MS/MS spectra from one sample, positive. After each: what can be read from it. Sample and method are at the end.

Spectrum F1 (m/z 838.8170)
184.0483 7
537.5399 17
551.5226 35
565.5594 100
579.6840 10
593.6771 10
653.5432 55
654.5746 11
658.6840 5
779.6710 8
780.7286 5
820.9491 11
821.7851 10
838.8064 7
Best ion formula, uncertain: C53H108NO5+. tR 4397 s.

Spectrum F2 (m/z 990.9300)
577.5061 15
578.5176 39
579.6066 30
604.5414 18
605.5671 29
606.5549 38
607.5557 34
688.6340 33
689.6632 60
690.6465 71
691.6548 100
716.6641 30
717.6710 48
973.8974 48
Best ion formula, uncertain: C63H124NO6+. tR 4417 s.
Fragment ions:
  577.5061: C36H67NO4+•
  579.6066: C39H79O2+
  604.5414: C39H72O4+•
  688.6340: C45H84O4+•
  691.6548: C45H87O4+
  716.6641: C47H88O4+•
  717.6710: C47H89O4+

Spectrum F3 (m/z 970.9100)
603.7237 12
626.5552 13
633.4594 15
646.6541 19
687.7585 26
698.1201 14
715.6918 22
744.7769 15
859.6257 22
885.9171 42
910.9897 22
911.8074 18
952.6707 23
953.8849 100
Best ion formula, uncertain: C63H120NO5+. tR 4422 s.
Fragment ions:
  715.6918: C48H91O3+
  953.8849: C63H117O5+ loss of NH3

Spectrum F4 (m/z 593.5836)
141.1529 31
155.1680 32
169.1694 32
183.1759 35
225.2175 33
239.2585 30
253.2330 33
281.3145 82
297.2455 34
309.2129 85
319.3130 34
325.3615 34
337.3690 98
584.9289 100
Best ion formula, uncertain: C39H77O3+. A better scan would help confirm this. Some main peaks are unassigned, so the spectrum may be mixed. tR 4427 s.

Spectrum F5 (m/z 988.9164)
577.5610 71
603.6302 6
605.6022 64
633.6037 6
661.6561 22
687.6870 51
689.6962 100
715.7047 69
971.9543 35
Best ion formula, uncertain: C63H122NO6+. tR 4408 s.

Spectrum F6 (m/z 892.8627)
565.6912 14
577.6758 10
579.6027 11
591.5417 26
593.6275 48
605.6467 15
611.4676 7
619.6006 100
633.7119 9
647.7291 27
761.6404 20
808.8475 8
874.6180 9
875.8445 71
Best ion formula, uncertain: C57H114NO5+. tR 4414 s.

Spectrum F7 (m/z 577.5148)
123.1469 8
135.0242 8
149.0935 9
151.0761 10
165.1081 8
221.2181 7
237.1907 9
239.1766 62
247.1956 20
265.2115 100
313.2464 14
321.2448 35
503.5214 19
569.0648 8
The ion is C37H69O4+. A better scan would help confirm this. tR 4411 s.

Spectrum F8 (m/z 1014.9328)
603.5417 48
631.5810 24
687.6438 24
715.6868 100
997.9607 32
Best ion formula, uncertain: C65H124NO6+. A better scan would help confirm this. tR 4400 s.

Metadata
Sample origin: Homo sapiens
Acquired on: LTQ Orbitrap Velos
Preparation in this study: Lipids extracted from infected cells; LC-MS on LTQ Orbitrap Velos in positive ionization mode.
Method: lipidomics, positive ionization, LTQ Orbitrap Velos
Strain: 2B4
Treatment: mock infection
Material: cells
Time: 36 h post-infection
Dose: MOI 5
Title: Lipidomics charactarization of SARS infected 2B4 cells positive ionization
Keywords: proteomics
